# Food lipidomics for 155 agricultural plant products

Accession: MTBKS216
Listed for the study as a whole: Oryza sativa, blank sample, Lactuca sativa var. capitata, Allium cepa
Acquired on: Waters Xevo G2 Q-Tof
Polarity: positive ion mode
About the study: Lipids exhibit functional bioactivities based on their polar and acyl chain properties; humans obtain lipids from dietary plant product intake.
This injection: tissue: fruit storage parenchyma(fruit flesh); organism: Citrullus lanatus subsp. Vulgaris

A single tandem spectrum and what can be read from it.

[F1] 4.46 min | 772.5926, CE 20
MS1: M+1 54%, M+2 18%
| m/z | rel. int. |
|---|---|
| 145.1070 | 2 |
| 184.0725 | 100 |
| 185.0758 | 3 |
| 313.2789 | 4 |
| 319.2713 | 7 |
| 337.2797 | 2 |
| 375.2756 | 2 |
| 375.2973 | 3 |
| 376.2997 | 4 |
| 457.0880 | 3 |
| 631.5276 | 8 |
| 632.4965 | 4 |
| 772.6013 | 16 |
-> Likely formula C43H82NO8P ([M+H]+, ion C43H83NO8P+). Likely class: Glycerophospholipids. A better scan would help confirm this. Confidence 0.87.
Annotated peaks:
  m/z 184.0725 C5H15NO4P+
